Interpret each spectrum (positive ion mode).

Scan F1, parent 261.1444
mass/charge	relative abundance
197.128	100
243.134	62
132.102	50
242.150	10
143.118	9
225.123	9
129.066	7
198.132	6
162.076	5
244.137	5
Tentatively Glu-Leu, CC(C)CC(NC(=O)C(N)CCC(=O)O)C(=O)O or a related isomer (C11H20N2O5, [M+H]+). Likely class: Carboxylic acids and derivatives. Confidence 0.50. Retention time: 38 s.
Possible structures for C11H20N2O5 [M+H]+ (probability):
- Glu-Leu, CC(C)CC(NC(=O)C(N)CCC(=O)O)C(=O)O, p=34%
- glutamylisoleucine, CCC(C)C(NC(=O)C(N)CCC(=O)O)C(=O)O, p=5%
- none of these, p=61%

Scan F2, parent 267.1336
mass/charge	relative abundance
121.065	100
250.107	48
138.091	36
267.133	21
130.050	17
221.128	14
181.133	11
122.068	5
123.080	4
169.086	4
Assigned ions: 250.107 C13H16NO4+, 121.065 C8H9O+. Likely gamma-glutamyltyramine, NC(CCC(=O)NCCc1ccc(O)cc1)C(=O)O (C13H18N2O4, [M+H]+). Likely class: Carboxylic acids and derivatives. Confidence 0.70. Retention time: 41 s.
Possible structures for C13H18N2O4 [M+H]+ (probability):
- gamma-glutamyltyramine, NC(CCC(=O)NCCc1ccc(O)cc1)C(=O)O, p=70%
- NC(=O)CCC(NCCc1ccc(O)cc1)C(=O)O, p=3%
- none of these, p=27%

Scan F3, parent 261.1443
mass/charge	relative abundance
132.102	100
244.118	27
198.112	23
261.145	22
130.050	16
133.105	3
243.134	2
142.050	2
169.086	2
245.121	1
Fragment formulas: 244.118 C11H18NO5+, 198.112 C10H16NO3+, 132.102 C6H14NO2+, 130.050 C5H8NO3+. Tentatively gamma-Glutamylleucine, CC(C)CC(NC(=O)CCC(N)C(=O)O)C(=O)O or a related isomer (C11H20N2O5, [M+H]+). Likely class: Carboxylic acids and derivatives. Confidence 0.67. Retention time: 76 s.
Possible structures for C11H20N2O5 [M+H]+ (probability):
- gamma-Glutamylleucine, CC(C)CC(NC(=O)CCC(N)C(=O)O)C(=O)O, p=67%
- gamma-Glu-Ile, CCC(C)C(NC(=O)CCC(N)C(=O)O)C(=O)O, p=9%
- none of these, p=24%

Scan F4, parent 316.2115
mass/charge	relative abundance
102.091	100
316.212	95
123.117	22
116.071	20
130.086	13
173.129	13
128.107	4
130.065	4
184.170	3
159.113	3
Ion C16H30NO5+, likely [M+H]+ of C16H29NO5; structure open. A better scan would help confirm this. Confidence 0.85. Retention time: 112 s.
Possible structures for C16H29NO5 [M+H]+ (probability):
- COC(=O)CCC(=O)OCCN1C(C)(C)CC(O)CC1(C)C, p=9%
- CC1(C)CC(OC(=O)CCCC(=O)O)CC(C)(C)N1CCO (in silico), p=3%
- none of these, p=88%

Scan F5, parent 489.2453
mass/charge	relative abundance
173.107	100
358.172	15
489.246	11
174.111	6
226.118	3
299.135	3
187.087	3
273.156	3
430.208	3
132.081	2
Assigned ions: 358.172 C14H24N5O6+, 173.107 C11H13N2+. Ion C23H33N6O6+, likely [M+H]+ of C23H32N6O6; structure open. Likely class: Carboxylic acids and derivatives. Confidence 0.86. Retention time: 126 s.

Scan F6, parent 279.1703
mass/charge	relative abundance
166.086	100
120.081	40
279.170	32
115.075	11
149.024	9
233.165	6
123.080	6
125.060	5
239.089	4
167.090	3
Fragments: 166.086 C9H12NO2+, 120.081 C8H10N+. Tentatively H-Leu-Phe-OH, CC(C)CC(N)C(=O)NC(Cc1ccccc1)C(=O)O or a related isomer (C15H22N2O3, [M+H]+). Confidence 0.57. Retention time: 142 s.

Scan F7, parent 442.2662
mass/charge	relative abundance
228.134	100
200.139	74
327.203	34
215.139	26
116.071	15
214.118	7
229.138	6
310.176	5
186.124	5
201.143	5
Small ions: 116.071 C5H10NO2+. Retention time: 143 s.

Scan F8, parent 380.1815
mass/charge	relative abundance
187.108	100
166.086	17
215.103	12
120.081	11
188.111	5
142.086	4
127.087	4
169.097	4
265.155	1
Main product ions: 215.103 C9H15N2O4+, 187.108 C8H15N2O3+, 166.086 C9H12NO2+, 120.081 C8H10N+. Likely Asp-Val-Phe, CC(C)C(NC(=O)C(N)CC(=O)O)C(=O)NC(Cc1ccccc1)C(=O)O or a close isomer (C18H25N3O6, [M+H]+). Confidence 0.71. Retention time: 145 s.
Possible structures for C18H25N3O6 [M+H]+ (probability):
- Asp-Val-Phe, CC(C)C(NC(=O)C(N)CC(=O)O)C(=O)NC(Cc1ccccc1)C(=O)O, p=71%
- none of these, p=29%

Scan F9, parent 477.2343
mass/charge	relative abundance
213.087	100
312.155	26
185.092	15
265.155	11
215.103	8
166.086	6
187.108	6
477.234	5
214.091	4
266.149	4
Ion C23H33N4O7+, likely [M+H]+ of C23H32N4O7; structure open. A better scan would help confirm this. Confidence 0.91. Retention time: 158 s.

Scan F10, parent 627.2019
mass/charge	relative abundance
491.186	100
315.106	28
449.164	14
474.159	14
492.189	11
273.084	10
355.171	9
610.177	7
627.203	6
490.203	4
Main product ions: 610.177 C26H29N5NaO11+, 474.159 C19H25N5NaO8+. Likely Mirubactin, NC(N)=NCCCC(NC(=O)c1cccc(O)c1O)C(=O)NC(CCCN(C=O)OC(=O)c1cccc(O)c1O)C(=O)O or a close isomer (C26H32N6O11, [M+Na]+). Likely class: Carboxylic acids and derivatives. Confidence 0.75. Retention time: 167 s.
Possible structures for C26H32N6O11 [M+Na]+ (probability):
- Mirubactin, NC(N)=NCCCC(NC(=O)c1cccc(O)c1O)C(=O)NC(CCCN(C=O)OC(=O)c1cccc(O)c1O)C(=O)O, p=43%
- NC(=NCCCC(NC(=O)c1cccc(O)c1O)C(=O)NC(CCCN(O)C=O)C(=O)O)NC(=O)c1cccc(O)c1O, p=7%
- none of these, p=50%

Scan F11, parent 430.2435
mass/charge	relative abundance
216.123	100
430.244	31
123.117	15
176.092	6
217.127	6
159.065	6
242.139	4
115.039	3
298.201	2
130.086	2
Peaks explained: 216.123 C10H18NO4+, 176.092 C7H14NO4+, 159.065 C7H11O4+, 123.117 C9H15+. Likely COC(=O)CCC(=O)OCCN1C(C)(C)CC(OC(=O)CCC(=O)OC)CC1(C)C (C21H35NO8, [M+H]+). Likely class: Carboxylic acids and derivatives. Confidence 0.77. Retention time: 180 s.
Possible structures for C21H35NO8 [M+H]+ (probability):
- COC(=O)CCC(=O)OCCN1C(C)(C)CC(OC(=O)CCC(=O)OC)CC1(C)C, p=77%
- none of these, p=23%

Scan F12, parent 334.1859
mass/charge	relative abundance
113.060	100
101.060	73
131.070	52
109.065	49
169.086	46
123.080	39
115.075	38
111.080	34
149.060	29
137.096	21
Fragments: 131.070 C6H11O3+, 113.060 C6H9O2+, 101.060 C5H9O2+. Ion C15H28NO7+, likely [M+NH4]+ of C15H24O7; structure open. Confidence 0.87. Retention time: 263 s.

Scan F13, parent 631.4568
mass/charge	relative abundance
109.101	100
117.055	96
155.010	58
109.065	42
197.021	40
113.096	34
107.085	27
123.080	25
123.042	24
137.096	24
Main product ions: 117.055 C5H9O3+, 109.101 C8H13+, 109.065 C7H9O+. Ion formula probably C38H63O7+. Confidence 0.65. Retention time: 452 s.

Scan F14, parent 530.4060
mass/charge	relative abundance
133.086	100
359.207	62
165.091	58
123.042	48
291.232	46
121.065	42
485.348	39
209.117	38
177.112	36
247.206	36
Tentative formulas, best first: C29H56NO7+ (82% of fragment height). If C29H56NO7+: peaks explained: 359.207 C18H31O7+, 291.232 C19H31O2+, 165.091 C10H13O2+, 121.065 C8H9O+. Mass differences fit C2H7N to 485.348. Retention time: 464 s.

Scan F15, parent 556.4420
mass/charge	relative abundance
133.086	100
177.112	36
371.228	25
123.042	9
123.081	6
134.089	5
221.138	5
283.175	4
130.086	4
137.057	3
Fragments: 371.228 C16H35O9+, 221.138 C10H21O5+, 177.112 C8H17O4+, 133.086 C6H13O3+. Tentatively Octaethylene glycol monododecyl ether, CCCCCCCCCCCCOCCOCCOCCOCCOCCOCCOCCOCCO or a related isomer (C28H58O9, [M+NH4]+). Likely class: Organooxygen compounds. Confidence 0.66. Retention time: 466 s.
Possible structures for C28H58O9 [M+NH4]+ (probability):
- Octaethylene glycol monododecyl ether, CCCCCCCCCCCCOCCOCCOCCOCCOCCOCCOCCOCCO, p=66%
- none of these, p=34%

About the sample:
Species: Streptomyces sp.
Acquired on: Q Exactive
Preparation in this study: Strains grown 14 days at 28 C on solid ISP-2 in 96-deep-well plates, extracted with methanol by sonication, dried, redissolved in 50% methanol. Kinetex C18 UHPLC, Q Exactive, positive mode DDA.
This injection: material: culture extract; method: C18 reversed phase, positive mode DDA, Q Exactive; extract: methanol; medium: ISP-2 agar; time: 14 days
Dataset: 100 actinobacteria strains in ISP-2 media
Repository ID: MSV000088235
